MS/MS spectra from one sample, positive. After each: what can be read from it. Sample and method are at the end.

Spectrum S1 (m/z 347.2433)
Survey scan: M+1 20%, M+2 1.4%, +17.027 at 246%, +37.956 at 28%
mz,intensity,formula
55.0546,10,C4H7+
57.0702,14,C4H9+
83.0856,6,C6H11+
101.0962,21,C6H13O+
111.0442,13,C6H7O2+
155.0703,100,C8H11O3+ (C10H24O3 lost)
157.0860,4,
173.0813,5,C8H13O4+ (C10H22O2 lost)
211.1331,10,
229.1440,4,C12H21O4+ (C6H14O2 lost)
251.1587,3,
273.1696,5,C14H25O5+ (C4H10O lost)
299.1611,29,
Assignment: Tentatively bis(2-butoxyethyl) hexanedioate, CCCCOCCOC(=O)CCCCC(=O)OCCOCCCC (C18H34O6, [M+H]+). Observed at 55 s. CE 30.
Candidates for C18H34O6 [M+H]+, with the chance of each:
  bis(2-butoxyethyl) hexanedioate, CCCCOCCOC(=O)CCCCC(=O)OCCOCCCC, p=55%
  bis(2-butan-2-yloxyethyl) hexanedioate, CCC(C)OCCOC(=O)CCCCC(=O)OCCOC(C)CC, p=4%
  6-O-[2-(2-butoxyethoxy)ethyl] 1-O-butyl hexanedioate, CCCCOCCOCCOC(=O)CCCCC(=O)OCCCC, p=3%
  not listed, p=38%

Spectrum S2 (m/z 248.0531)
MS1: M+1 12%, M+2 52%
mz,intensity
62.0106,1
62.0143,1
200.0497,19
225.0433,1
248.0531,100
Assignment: Neutral losses: CH4S to 200.0497. Formula candidates: C16H10NS+, score 0.34. Observed at 55 s. CE 30.

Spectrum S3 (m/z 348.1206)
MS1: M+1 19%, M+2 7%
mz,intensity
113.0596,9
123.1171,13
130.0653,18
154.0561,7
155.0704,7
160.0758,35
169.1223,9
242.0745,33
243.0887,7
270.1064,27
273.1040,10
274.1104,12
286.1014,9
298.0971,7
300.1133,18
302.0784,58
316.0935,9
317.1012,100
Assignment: Neutral losses: C2H6O to 302.0784. Fragments with one fitting formula: 169.1223 C10H17O2+, 155.0704 C8H11O3+, 130.0653 C9H8N+, 123.1171 C9H15+, 113.0596 C6H9O2+. Possible markers: 130.0653 (indole methylene). Formula candidates: C17H22N3OS2+, score 0.23. Observed at 56 s. CE 30.

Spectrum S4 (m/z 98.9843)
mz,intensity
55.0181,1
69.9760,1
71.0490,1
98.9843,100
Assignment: Composition H4O4P+; not identified further. May be an in-source fragment. Observed at 56 s. CE 30.

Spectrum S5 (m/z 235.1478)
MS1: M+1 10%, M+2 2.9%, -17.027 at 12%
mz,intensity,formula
81.0006,12,CH5O2S+ (C9H18N2 lost)
138.1279,7,C9H16N+ (CH7NO2S lost)
218.1212,100,C10H20NO2S+ (NH3 lost)
235.1474,4,C10H23N2O2S+ (precursor)
Assignment: Tentatively 9-methylsulfonylnonanenitrile, CS(=O)(=O)CCCCCCCCC#N (C10H19NO2S, [M+NH4]+). Likely class: Sulfonyls. Observed at 57 s. CE 30.
Candidates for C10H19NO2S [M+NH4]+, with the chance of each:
  9-methylsulfonylnonanenitrile, CS(=O)(=O)CCCCCCCCC#N, p=68%
  not listed, p=32%

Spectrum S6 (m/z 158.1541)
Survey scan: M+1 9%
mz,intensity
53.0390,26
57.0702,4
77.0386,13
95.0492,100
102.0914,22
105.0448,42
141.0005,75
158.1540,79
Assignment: Ion C9H20NO+, likely [M+H]+ of C9H19NO; structure open. Some main peaks are unassigned, so the spectrum may be mixed. Observed at 58 s. CE 30.

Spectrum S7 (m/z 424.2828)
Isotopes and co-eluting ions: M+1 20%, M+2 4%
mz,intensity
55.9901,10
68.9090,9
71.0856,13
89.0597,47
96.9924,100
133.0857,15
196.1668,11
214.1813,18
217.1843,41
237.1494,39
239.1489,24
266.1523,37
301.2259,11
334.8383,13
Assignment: Fragments with one fitting formula: 133.0857 C6H13O3+, 89.0597 C4H9O2+, 71.0856 C5H11+. Possible markers: 89.0597 (polyethylene glycol unit). Observed at 58 s. CE 30.

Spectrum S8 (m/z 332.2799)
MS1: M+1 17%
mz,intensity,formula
57.0702,9,C4H9+
59.0495,7,C3H7O+
69.0700,10,C5H9+
83.0856,16,C6H11+
93.0700,10,C7H9+
95.0856,45,C7H11+
97.0648,10,C6H9O+
107.0856,24,C8H11+
109.1012,28,C8H13+
121.1013,24,C9H13+
125.0963,7,C8H13O+
135.1169,100,C10H15+ (C8H23NO4 lost)
149.1326,13,C11H17+ (C7H21NO4 lost)
151.1486,4,C11H19+ (C7H19NO4 lost)
153.1274,29,C10H17O+ (C8H21NO3 lost)
185.0710,6,
191.1795,59,
209.1902,12,
Assignment: Ion C18H38NO4+, likely [M+NH4]+ of C18H34O4; structure open. Observed at 59 s. CE 30.
Candidates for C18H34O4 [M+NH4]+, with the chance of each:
  CC(C)CC(C)(C#CC(C)(CC(C)C)OCCO)OCCO, p=29%
  not listed, p=71%

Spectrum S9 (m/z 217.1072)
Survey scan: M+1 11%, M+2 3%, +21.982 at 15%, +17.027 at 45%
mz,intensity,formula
57.0702,21,C4H9+ (C6H8O5 lost)
69.0700,24,C5H9+ (C5H8O5 lost)
71.0856,22,C5H11+ (C5H6O5 lost)
77.0056,26,
83.0857,23,C6H11+ (C4H6O5 lost)
89.0601,20,C4H9O2+ (C6H8O3 lost)
91.0214,30,
97.1014,38,C7H13+ (C3H4O5 lost)
101.0597,19,C5H9O2+ (C5H8O3 lost)
111.0443,57,C6H7O2+ (C4H10O3 lost)
111.1170,26,C8H15+ (C2H2O5 lost)
129.0549,21,C6H9O3+ (C4H8O2 lost)
142.9960,23,
143.9992,28,
155.0704,100,C8H11O3+ (C2H6O2 lost)
161.0265,22,
173.0811,97,C8H13O4+ (C2H4O lost)
217.1070,97,C10H17O5+ (precursor)
Assignment: Tentative composition C10H17O5+. Observed at 59 s. CE 30.

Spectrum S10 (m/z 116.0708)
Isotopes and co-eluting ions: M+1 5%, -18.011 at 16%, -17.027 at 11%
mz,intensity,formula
70.0653,100,C4H8N+ (CH2O2 lost)
82.0652,5,
116.0706,24,C5H10NO2+ (precursor)
Assignment: Ion C5H10NO2+, likely [M+H]+ of C5H9NO2; structure open. Observed at 60 s. CE 30.
Candidates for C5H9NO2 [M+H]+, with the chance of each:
  Proline, O=C(O)C1CCCN1, p=19%
  not listed, p=81%

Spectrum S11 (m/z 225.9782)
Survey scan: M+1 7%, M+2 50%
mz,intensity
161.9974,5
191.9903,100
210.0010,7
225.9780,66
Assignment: Neutral losses: H2S to 191.9903. Formula candidates: C6H5NNaO5S+, score 0.22. Observed at 61 s. CE 30.

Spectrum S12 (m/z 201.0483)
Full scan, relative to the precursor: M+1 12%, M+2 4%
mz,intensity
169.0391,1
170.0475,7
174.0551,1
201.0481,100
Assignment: Likely calcium adduct ion: CaC5H13N4S+. Observed at 61 s. CE 30.

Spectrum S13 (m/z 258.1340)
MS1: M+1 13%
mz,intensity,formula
95.0857,3,
111.0441,4,C6H7O2+ (C6H13NO3 lost)
125.0240,3,
139.0391,87,C7H7O3+ (C5H13NO2 lost)
167.0341,100,
179.1073,3,
181.1779,3,
185.0450,42,C8H9O5+ (C4H11N lost)
195.1029,3,
209.1738,9,
211.1879,4,
223.0970,9,C12H15O4+ (H2O + NH3 lost)
223.1335,10,
226.2029,3,
241.1076,18,C12H17O5+ (NH3 lost)
258.1353,11,C12H20NO5+ (precursor)
Assignment: Ion C12H20NO5+, likely [M+NH4]+ of C12H16O5; structure open. Observed at 62 s. CE 30.

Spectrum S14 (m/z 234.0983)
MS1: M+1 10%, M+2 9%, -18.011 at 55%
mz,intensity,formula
55.0546,8,C4H7+ (C6H13NOS2 lost)
65.0058,8,CH5OS+ (C9H15NS lost)
67.0544,4,C5H7+ (C5H13NOS2 lost)
69.0700,70,C5H9+ (C5H11NOS2 lost)
70.0652,4,C4H8N+ (C6H12OS2 lost)
100.0216,3,
102.0373,4,C4H8NS+ from *CCCN=C=S
108.0808,3,
109.1012,3,C8H13+ (C2H7NOS2 lost)
111.1169,5,C8H15+ (C2H5NOS2 lost)
114.0373,15,C5H8NS+ from *CCCCN=C=S
128.0529,6,C6H10NS+ from *CCCCCN=C=S
136.1122,5,C9H14N+ (CH6OS2 lost)
137.1200,17,
154.1229,3,C9H16NO+ (CH4S2 lost)
161.0996,11,C8H17OS+ from *CCCCCCC[S+](C)[O-]
170.0999,86,C9H16NS+ from *CCCCCCCCN=C=S
234.0982,100,C10H20NOS2+ (precursor)
Assignment: Likely 1-isothiocyanato-8-methanesulfinyloctane, C[S+]([O-])CCCCCCCCN=C=S (C10H19NOS2, [M+H]+). Observed at 62 s. CE 30.
Candidates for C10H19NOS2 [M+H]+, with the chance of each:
  1-isothiocyanato-8-methanesulfinyloctane, C[S+]([O-])CCCCCCCCN=C=S, p=82%
  not listed, p=18%

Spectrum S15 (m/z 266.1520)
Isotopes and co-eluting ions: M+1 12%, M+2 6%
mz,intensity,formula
52.0798,4,
59.0494,7,C3H7O+
115.0753,9,C6H11O2+ (C7H14KN lost)
220.1412,6,
260.2202,4,
266.1516,100,C13H25KNO2+ (precursor)
Assignment: Tentatively 13-aminotridec-8-enoic acid, NCCCCC=CCCCCCCC(=O)O or a related isomer (C13H25NO2, [M+K]+). Likely class: Fatty Acyls. This ion alone may not settle the call. Observed at 62 s. CE 30.

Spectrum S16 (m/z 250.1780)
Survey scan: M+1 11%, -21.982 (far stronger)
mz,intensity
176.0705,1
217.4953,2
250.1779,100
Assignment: Composition C13H25NNaO2+; not identified further. This ion alone may not settle the call. Observed at 62 s. CE 30.

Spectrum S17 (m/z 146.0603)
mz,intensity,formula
55.0547,16,
61.0109,17,
82.0651,16,
87.0265,13,
98.0601,8,
101.0423,14,
118.0652,100,C8H8N+ (CO lost)
146.0608,57,C9H8NO+ (precursor)
Assignment: Tentative composition C9H8NO+. The spectrum may be mixed. Observed at 63 s. CE 30.

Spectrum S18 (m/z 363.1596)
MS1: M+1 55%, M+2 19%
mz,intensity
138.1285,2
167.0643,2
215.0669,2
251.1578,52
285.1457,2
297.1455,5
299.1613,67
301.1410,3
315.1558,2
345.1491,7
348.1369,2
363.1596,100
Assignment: Neutral losses: H2O to 345.1491. Observed at 64 s. CE 30.

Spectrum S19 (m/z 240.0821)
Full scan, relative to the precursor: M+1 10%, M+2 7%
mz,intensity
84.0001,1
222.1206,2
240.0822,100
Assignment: Composition C10H19KNOS+; not identified further. This ion alone may not settle the call. Observed at 65 s. CE 30.

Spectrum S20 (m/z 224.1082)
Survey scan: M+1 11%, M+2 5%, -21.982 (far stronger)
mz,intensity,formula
56.0246,1,
56.0282,1,
160.1098,10,C9H15NNa+ (CH4OS lost)
209.0846,1,
224.1081,100,C10H19NNaOS+ (precursor)
Assignment: Tentatively 9-methanesulfinylnonanenitrile, C[S+]([O-])CCCCCCCCC#N (C10H19NOS, [M+Na]+). Observed at 65 s. CE 30.
Candidates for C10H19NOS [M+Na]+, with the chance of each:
  9-methanesulfinylnonanenitrile, C[S+]([O-])CCCCCCCCC#N, p=61%
  not listed, p=39%

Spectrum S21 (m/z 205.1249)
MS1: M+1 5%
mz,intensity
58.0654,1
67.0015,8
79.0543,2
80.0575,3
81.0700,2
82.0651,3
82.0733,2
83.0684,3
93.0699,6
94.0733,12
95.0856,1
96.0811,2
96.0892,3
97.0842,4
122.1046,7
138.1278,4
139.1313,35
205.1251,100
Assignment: Not annotated. Observed at 65 s. CE 30.

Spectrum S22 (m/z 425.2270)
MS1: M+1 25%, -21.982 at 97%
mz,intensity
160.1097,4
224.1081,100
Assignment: Tentatively 9-methanesulfinylnonanenitrile, C[S+]([O-])CCCCCCCCC#N (C10H19NOS, [2M+Na]+). This ion alone may not settle the call. Observed at 65 s. CE 30.

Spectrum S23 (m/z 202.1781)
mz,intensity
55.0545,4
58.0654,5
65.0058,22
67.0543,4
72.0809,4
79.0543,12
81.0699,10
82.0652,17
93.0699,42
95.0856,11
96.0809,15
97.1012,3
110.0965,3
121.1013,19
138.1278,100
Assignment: Not annotated. The spectrum may be mixed. Observed at 65 s. CE 30.

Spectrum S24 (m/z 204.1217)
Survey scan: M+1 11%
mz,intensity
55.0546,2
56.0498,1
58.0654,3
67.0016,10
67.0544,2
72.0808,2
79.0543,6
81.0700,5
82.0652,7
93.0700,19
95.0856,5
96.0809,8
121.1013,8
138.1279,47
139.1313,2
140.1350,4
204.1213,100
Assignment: Fragments with one fitting formula: 138.1279 C9H16N+, 96.0809 C6H10N+, 95.0856 C7H11+, 82.0652 C5H8N+, 81.0700 C6H9+, 58.0654 C3H8N+. Observed at 65 s. CE 30.

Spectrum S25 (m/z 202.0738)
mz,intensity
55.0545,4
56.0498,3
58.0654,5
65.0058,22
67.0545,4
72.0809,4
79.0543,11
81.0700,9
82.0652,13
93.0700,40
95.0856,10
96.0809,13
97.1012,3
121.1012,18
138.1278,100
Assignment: Fragments with one fitting formula: 96.0809 C6H10N+, 95.0856 C7H11+, 93.0700 C7H9+, 82.0652 C5H8N+, 81.0700 C6H9+, 79.0543 C6H7+. The spectrum may be mixed. Observed at 65 s. CE 30.

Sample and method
Sample origin: Arabidopsis thaliana
Instrument: Thermo Q Exactive HF hybrid Orbitrap
This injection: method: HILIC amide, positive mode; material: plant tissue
Study: Arabidopsis Nit1 knockout metabolomics
